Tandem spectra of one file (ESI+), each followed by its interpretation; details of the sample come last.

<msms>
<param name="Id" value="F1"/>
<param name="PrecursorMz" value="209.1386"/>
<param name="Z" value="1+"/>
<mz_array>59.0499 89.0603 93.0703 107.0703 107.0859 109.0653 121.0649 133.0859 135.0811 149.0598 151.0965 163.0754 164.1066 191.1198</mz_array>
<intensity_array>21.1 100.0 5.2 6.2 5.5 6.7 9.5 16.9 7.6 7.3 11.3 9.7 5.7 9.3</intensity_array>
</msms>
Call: Candidate ion formulas, none certain: C9H21O5+ (61% of fragment height). If right, neutral C9H20O5, [M+H]+. Assuming C9H21O5+: fragments: 151.0965 C6H15O4+, 133.0859 C6H13O3+, 121.0649 C8H9O+, 109.0653 C7H9O+, 107.0859 C8H11+, 107.0703 C4H11O3+, 93.0703 C7H9+, 89.0603 C4H9O2+, 59.0499 C3H7O+. Eluted at 1.8 min.

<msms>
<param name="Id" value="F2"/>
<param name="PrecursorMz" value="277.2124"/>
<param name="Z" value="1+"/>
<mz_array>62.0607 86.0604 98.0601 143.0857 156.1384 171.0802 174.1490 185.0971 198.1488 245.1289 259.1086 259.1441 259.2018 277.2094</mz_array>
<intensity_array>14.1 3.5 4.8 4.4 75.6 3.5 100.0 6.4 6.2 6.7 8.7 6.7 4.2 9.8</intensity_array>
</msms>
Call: Best ion formula, uncertain: C13H29N2O4+. Confidence 0.66. Eluted at 1.9 min.
Annotated peaks: 62.0607 C2H8NO+; 98.0601 C5H8NO+; 143.0857 C11H11+; 156.1384 C9H18NO+; 174.1490 C9H20NO2+; 198.1488 C11H20NO2+; 259.2018 C13H27N2O3+

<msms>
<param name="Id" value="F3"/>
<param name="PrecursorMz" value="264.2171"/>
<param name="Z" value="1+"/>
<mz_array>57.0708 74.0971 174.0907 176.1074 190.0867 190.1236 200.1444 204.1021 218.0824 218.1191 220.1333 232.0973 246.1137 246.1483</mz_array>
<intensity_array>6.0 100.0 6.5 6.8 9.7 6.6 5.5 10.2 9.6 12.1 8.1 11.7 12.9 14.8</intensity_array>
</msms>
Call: Best ion formula, uncertain: C13H30NO4+. Confidence 0.72. Eluted at 2.4 min.
Annotated peaks: 57.0708 C4H9+; 74.0971 C4H12N+

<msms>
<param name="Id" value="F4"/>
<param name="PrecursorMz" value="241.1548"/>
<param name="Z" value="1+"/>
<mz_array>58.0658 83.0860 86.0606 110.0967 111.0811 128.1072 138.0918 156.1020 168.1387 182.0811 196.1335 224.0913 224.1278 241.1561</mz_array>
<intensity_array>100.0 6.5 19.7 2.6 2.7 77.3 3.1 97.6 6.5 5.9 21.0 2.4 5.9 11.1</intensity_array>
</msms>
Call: C12H21N2O3+; most likely C12H20N2O3 as [M+H]+. No structure assigned. Confidence 0.77. Eluted at 1.8 min.
Annotated peaks: 58.0658 C3H8N+; 83.0860 C6H11+; 86.0606 C4H8NO+; 128.1072 C7H14NO+; 156.1020 C8H14NO2+; 168.1387 C10H18NO+; 182.0811 C9H12NO3+; 196.1335 C11H18NO2+; 241.1561 C12H21N2O3+ precursor

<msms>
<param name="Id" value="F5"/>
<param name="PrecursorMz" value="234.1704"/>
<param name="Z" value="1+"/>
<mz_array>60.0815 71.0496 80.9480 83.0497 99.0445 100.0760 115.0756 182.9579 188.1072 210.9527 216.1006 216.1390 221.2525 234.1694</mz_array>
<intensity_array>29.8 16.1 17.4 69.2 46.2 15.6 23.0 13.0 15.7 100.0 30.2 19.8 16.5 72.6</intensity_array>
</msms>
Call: Best ion formula, uncertain: C11H24NO4+. A better scan would help confirm this. Confidence 0.75. Eluted at 0.8 min.
Annotated peaks: 60.0815 C3H10N+; 71.0496 C4H7O+; 83.0497 C5H7O+; 99.0445 C5H7O2+; 100.0760 C5H10NO+; 115.0756 C6H11O2+; 234.1694 C11H24NO4+ precursor

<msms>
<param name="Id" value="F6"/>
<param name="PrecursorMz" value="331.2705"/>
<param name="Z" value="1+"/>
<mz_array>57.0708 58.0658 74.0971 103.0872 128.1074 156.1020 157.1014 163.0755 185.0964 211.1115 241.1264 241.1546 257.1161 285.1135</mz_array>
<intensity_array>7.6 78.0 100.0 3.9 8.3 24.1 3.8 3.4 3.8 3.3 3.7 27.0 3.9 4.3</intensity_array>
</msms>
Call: Small ions: 156.1020 C8H14NO2+, 128.1074 C7H14NO+, 74.0971 C4H12N+. Eluted at 2.3 min.

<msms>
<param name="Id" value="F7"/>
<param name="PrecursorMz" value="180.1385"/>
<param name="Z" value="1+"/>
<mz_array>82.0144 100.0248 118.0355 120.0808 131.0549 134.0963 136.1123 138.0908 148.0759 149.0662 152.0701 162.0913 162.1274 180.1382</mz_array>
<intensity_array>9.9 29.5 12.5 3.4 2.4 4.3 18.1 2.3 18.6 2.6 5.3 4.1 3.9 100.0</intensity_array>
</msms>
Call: Best ion formula, uncertain: C11H18NO+. Eluted at 1.2 min.

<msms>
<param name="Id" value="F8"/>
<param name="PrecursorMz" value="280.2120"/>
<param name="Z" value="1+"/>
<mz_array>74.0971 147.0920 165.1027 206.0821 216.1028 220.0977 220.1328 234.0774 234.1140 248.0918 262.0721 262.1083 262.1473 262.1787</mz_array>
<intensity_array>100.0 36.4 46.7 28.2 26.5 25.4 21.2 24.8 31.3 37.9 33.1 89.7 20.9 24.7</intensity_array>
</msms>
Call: Best ion formula, uncertain: C13H30NO5+. This spectrum alone may not be enough to confirm it. Eluted at 1.9 min.

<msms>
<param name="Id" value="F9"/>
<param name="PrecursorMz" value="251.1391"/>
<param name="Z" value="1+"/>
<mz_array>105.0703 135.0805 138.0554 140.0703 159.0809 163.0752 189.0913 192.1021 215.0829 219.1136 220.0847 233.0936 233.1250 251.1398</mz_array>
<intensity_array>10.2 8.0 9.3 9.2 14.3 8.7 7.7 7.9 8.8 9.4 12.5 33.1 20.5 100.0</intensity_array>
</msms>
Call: Best ion formula, uncertain: C13H19N2O3+. Confidence 0.87. Eluted at 2.1 min.
Chance of each structure for C13H18N2O3 [M+H]+: Heptabarb, CCC1(C2=CCCCCC2)C(=O)NC(=O)NC1=O 10%; none of these 90%
Annotated peaks: 105.0703 C8H9+; 135.0805 C9H11O+; 138.0554 C7H8NO2+; 140.0703 C7H10NO2+; 159.0809 C11H11O+; 163.0752 C10H11O2+; 189.0913 C12H13O2+; 192.1021 C11H14NO2+; 219.1136 C12H15N2O2+; 251.1398 C13H19N2O3+ precursor

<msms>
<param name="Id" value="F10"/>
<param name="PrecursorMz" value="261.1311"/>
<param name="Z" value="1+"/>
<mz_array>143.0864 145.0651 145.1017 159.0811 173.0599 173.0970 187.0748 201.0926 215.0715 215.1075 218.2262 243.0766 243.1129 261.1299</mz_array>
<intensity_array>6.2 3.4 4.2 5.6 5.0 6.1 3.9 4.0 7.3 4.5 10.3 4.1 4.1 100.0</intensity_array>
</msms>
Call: Small ions: 145.1017 C11H13+, 143.0864 C11H11+. Eluted at 1.8 min.

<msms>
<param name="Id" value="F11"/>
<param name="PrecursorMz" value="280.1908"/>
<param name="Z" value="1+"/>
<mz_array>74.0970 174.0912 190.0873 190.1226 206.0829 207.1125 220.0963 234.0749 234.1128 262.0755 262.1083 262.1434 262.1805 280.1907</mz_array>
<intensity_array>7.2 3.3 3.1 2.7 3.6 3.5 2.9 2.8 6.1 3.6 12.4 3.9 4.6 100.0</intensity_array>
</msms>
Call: Best ion formula, uncertain: C16H26NO3+. This ion alone may not settle the call. Eluted at 2.0 min.

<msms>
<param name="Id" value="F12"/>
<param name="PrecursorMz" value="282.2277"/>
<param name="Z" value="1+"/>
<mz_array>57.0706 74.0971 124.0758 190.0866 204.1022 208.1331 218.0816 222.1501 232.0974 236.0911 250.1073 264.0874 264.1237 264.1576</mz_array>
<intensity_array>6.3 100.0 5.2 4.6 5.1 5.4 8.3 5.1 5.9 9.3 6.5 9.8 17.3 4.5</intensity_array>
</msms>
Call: Small ions: 74.0971 C4H12N+. Eluted at 1.8 min.

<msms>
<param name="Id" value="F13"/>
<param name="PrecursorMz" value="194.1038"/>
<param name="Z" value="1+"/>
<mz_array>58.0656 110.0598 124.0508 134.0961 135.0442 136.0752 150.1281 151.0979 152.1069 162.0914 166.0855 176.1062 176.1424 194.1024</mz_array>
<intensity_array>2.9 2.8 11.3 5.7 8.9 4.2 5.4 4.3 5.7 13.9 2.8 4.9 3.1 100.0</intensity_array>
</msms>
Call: Precursor loses HNCO to 151.0979. Small ions: 162.0914 C10H12NO+, 151.0979 C7H11N4+, 124.0508 C5H6N3O+, 58.0656 C3H8N+. Eluted at 1.7 min.

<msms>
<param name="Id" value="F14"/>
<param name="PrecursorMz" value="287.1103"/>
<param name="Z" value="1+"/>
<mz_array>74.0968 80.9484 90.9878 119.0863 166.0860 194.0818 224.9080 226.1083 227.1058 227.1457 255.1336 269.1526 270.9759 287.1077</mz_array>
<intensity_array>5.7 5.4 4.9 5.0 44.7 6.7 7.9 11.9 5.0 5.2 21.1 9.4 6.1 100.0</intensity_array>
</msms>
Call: Small ions: 119.0863 C9H11+, 74.0968 C4H12N+. Eluted at 1.0 min.

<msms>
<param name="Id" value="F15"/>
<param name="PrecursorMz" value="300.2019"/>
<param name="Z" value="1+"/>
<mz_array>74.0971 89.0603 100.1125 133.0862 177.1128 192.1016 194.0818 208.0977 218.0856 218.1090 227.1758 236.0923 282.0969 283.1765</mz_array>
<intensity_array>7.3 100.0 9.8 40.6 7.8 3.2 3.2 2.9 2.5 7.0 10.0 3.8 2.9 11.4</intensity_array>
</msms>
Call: [M+NH4]+ of C12H26O7, probably Hexaethylene glycol, OCCOCCOCCOCCOCCOCCO. Likely class: Organooxygen compounds. Confidence 0.90. Eluted at 2.2 min.
Chance of each structure for C12H26O7 [M+NH4]+: Hexaethylene glycol, OCCOCCOCCOCCOCCOCCO 90%; none of these 10%
Annotated peaks: 89.0603 C4H9O2+ (piece *CCOCCO); 133.0862 C6H13O3+ (piece *CCOCCOCCO); 283.1765 C12H27O7+

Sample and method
Source given for the study: environmental samples
Instrument: Q Exactive HF
Preparation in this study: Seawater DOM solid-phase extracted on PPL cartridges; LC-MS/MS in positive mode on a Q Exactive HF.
Method: LC-MS/MS positive mode, Q Exactive HF
Setting: ocean cast 43
Extract: PPL solid-phase extraction
Material: seawater dissolved organic matter
Dataset: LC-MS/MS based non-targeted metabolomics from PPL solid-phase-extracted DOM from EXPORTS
